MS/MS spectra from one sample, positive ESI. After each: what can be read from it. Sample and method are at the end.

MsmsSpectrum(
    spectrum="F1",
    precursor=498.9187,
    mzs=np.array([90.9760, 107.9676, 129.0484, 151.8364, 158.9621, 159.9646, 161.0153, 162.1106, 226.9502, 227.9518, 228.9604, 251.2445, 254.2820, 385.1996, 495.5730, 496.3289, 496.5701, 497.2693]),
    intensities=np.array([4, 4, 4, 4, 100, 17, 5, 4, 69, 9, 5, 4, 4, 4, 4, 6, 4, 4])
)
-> Likely inorganic or metal-containing ion. Observed at 698 s.

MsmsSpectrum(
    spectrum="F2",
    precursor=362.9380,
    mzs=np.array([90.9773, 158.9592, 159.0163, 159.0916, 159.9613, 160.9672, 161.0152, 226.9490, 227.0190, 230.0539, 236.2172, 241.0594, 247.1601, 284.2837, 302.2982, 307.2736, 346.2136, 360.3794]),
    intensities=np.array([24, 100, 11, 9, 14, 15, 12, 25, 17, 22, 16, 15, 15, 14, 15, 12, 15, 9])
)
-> Likely inorganic or metal-containing ion. A better scan would help confirm this. Observed at 590 s.

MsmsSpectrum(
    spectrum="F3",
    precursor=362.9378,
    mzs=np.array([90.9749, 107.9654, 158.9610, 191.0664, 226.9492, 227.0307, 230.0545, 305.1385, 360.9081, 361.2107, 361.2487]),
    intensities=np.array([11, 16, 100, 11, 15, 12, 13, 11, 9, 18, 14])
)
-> Likely inorganic or metal-containing ion. Observed at 624 s.

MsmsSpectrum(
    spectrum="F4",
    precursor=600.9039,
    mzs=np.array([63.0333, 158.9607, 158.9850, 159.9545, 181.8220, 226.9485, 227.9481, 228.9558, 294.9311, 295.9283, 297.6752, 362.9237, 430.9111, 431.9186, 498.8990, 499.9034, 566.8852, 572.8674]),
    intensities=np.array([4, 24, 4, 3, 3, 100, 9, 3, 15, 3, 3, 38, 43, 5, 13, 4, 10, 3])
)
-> Likely inorganic or metal-containing ion. Observed at 791 s.

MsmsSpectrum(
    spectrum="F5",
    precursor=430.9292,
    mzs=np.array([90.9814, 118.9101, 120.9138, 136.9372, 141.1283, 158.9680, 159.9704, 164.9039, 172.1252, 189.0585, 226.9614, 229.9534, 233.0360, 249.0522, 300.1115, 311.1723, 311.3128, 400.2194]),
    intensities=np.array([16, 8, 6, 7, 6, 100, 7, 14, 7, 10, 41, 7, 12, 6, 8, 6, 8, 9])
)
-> Likely inorganic or metal-containing ion. A better scan would help confirm this. Observed at 688 s.

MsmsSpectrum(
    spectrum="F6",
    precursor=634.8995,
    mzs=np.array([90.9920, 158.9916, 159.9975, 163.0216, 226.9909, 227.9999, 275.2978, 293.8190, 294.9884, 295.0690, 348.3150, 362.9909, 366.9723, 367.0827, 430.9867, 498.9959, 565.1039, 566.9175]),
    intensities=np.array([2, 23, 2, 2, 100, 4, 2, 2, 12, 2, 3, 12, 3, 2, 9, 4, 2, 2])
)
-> Likely inorganic or metal-containing ion. A better scan would help confirm this. Observed at 691 s.

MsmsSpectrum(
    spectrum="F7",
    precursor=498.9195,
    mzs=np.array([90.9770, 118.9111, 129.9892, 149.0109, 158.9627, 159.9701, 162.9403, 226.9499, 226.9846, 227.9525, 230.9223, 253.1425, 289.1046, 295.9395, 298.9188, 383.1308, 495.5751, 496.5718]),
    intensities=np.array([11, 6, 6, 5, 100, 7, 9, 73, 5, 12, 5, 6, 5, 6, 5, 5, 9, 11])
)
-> Likely inorganic or metal-containing ion. A better scan would help confirm this. Observed at 664 s.

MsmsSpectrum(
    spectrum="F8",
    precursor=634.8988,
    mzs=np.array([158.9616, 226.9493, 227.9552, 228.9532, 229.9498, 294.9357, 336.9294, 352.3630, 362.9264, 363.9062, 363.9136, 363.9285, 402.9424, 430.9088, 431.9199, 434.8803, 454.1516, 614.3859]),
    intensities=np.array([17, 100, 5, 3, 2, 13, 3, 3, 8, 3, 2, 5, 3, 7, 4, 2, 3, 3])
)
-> Likely inorganic or metal-containing ion. Observed at 657 s.

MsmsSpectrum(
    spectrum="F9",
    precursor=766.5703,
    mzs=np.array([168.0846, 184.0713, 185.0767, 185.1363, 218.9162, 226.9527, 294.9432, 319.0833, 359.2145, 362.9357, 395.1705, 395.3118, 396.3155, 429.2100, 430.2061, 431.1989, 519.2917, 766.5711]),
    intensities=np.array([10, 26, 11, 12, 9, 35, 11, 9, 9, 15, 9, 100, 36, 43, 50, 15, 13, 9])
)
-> Best ion formula, uncertain: C44H81NO7P+. A better scan would help confirm this. Observed at 542 s.
Annotated peaks: m/z 766.5711 C44H81NO7P+ precursor; m/z 395.3118 C24H43O4+; m/z 184.0713 C5H15NO4P+

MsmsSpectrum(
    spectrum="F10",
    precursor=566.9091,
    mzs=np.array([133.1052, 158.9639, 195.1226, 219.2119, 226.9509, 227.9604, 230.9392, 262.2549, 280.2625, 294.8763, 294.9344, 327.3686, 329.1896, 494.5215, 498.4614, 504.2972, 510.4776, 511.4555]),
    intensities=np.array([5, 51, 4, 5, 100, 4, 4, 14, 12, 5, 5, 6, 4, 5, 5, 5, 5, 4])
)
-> Likely inorganic or metal-containing ion. A better scan would help confirm this. Observed at 619 s.

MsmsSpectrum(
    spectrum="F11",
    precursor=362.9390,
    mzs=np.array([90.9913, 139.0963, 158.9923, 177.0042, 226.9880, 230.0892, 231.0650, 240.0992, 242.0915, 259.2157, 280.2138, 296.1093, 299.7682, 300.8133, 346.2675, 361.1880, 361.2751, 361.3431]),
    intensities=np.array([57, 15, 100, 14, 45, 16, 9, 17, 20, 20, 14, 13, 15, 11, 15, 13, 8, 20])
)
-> Likely inorganic or metal-containing ion. A better scan would help confirm this. Observed at 691 s.

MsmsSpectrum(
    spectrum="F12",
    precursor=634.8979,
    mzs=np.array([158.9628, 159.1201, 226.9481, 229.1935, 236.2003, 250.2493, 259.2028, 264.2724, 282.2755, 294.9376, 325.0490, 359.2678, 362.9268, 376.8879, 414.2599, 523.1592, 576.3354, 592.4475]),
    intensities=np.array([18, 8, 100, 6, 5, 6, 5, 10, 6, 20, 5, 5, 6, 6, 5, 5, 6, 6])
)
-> Likely inorganic or metal-containing ion. A better scan would help confirm this. Observed at 559 s.

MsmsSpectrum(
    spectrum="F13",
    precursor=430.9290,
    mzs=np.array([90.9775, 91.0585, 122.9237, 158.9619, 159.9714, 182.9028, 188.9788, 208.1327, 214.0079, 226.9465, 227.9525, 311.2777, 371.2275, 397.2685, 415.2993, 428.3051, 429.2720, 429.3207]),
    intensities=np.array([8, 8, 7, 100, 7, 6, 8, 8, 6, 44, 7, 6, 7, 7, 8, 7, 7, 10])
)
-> Likely inorganic or metal-containing ion. Observed at 587 s.

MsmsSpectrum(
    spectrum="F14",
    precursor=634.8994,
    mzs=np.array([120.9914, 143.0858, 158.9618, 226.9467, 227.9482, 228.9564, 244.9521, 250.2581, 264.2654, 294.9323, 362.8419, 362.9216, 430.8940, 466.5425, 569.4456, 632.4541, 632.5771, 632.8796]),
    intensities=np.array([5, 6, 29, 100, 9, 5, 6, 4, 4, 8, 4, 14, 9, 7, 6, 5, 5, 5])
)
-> Likely inorganic or metal-containing ion. A better scan would help confirm this. Observed at 591 s.

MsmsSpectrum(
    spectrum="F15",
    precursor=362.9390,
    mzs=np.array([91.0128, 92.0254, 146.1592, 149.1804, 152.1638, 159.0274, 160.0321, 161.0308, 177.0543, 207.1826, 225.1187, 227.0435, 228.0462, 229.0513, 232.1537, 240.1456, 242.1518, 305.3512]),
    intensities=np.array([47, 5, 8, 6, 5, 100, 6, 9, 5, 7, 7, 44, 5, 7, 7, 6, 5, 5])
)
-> Likely inorganic or metal-containing ion. A better scan would help confirm this. Observed at 788 s.

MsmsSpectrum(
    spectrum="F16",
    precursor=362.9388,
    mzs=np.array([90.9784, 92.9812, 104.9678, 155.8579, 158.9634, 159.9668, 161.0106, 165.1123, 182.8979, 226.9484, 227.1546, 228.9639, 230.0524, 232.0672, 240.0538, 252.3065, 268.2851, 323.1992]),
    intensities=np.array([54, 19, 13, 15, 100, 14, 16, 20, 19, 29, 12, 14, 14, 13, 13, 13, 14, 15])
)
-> Likely inorganic or metal-containing ion. A better scan would help confirm this. Observed at 657 s.

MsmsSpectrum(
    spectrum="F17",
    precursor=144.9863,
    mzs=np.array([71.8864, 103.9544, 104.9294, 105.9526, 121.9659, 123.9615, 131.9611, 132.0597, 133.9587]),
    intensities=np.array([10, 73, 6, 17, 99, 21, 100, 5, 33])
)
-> Likely inorganic or metal-containing ion. Observed at 666 s.

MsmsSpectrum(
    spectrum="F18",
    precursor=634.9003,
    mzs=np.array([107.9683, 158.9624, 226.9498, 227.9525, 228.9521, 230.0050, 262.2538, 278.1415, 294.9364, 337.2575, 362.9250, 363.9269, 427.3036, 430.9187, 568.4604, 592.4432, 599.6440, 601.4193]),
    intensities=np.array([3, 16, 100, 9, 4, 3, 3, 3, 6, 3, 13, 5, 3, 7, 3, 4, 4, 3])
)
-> Likely inorganic or metal-containing ion. Observed at 626 s.

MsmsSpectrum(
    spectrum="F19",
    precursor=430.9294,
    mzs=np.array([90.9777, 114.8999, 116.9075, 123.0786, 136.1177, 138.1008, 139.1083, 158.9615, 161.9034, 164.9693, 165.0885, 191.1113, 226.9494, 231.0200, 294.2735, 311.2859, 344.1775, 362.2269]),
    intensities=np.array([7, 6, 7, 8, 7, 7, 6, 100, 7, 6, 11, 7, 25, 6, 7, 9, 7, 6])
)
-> Likely inorganic or metal-containing ion. A better scan would help confirm this. Observed at 654 s.

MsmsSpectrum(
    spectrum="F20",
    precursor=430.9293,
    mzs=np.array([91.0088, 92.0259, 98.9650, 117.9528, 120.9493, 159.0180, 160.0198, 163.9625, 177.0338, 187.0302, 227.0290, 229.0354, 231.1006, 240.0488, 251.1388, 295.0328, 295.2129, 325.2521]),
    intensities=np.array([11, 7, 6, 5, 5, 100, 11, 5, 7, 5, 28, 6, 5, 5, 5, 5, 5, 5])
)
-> Likely inorganic or metal-containing ion. A better scan would help confirm this. Observed at 753 s.

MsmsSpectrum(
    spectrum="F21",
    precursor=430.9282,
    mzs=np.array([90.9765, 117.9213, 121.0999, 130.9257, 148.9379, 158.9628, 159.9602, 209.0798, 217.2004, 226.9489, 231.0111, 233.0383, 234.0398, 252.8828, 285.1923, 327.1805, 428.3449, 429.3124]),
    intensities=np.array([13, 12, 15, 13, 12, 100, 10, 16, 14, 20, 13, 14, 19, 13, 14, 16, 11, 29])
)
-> Likely inorganic or metal-containing ion. A better scan would help confirm this. Observed at 548 s.

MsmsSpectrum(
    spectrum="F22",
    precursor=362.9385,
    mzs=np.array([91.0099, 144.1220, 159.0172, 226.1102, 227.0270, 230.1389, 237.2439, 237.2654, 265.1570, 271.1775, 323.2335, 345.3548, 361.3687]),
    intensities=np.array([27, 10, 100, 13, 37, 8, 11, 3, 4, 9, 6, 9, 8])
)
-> Likely inorganic or metal-containing ion. A better scan would help confirm this. Observed at 725 s.

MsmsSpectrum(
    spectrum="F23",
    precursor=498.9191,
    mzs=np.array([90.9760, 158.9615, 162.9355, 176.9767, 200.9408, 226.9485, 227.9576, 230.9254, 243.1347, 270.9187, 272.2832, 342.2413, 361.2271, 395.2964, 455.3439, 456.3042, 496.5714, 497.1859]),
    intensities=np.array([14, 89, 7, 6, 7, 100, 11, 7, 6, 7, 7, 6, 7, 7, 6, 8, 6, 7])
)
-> Likely inorganic or metal-containing ion. Observed at 595 s.

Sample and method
Species named by the depositors: Scleractinia
Instrument: maXis
Study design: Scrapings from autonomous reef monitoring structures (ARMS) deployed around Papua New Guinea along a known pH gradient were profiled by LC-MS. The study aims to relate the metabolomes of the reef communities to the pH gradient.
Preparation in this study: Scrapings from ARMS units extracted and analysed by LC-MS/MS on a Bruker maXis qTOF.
Sample: method: maXis qTOF LC-MS; material: ARMS unit scrapings; setting: coral reef with pH gradient, Papua New Guinea
Project: Papua New Guinea pH gradient ARMS
Tags: marine, coral, ARMS
